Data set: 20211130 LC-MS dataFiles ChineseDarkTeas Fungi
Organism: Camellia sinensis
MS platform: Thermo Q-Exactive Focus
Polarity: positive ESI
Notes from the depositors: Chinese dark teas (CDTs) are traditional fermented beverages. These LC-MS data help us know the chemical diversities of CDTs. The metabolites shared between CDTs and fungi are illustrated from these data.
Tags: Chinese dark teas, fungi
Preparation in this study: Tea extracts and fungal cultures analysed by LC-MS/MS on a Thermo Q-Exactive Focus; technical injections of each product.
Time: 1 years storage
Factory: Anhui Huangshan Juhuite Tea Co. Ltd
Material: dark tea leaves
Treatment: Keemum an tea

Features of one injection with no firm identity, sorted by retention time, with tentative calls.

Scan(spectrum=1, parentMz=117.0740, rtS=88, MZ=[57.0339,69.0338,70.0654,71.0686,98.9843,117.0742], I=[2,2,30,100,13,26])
The ion is C5H10NO2+. The selected precursor is its M+1 isotope peak.

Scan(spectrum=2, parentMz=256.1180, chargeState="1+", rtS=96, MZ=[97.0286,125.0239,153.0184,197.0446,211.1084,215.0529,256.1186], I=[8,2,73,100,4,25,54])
Likely formula C12H18NO5 ([M]+, ion C12H18NO5+).
Possible structures for C12H18NO5 [M]+ (probability): 0.22 trimethyl-[2-(3,4,5-trihydroxybenzoyl)oxyethyl]azanium, C[N+](C)(C)CCOC(=O)c1cc(O)c(O)c(O)c1 (in silico) | 0.78 other
Peaks: 97.0286 C5H5O2+ | 153.0184 C7H5O4+ | 197.0446 C9H9O5+ | 256.1186 C12H18NO5+ (precursor)

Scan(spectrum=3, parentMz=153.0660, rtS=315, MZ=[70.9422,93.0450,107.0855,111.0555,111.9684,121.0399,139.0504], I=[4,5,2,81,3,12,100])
[M+H]+ of C7H8N2O2; best candidate, uncertain: methyl 5-aminopyridine-2-carboxylate, COC(=O)c1ccc(N)cn1.
Possible structures for C7H8N2O2 [M+H]+ (probability): 0.55 methyl 5-aminopyridine-2-carboxylate, COC(=O)c1ccc(N)cn1 | 0.45 other
Peaks: 93.0450 C5H5N2+ | 111.0555 C5H7N2O+ | 121.0399 C6H5N2O+ | 139.0504 C6H7N2O2+

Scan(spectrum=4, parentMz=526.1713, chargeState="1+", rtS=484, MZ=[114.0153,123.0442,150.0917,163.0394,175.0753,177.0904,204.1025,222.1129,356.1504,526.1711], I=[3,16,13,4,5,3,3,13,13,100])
Small ions: 150.0917 C9H12NO+, 123.0442 C7H7O2+.
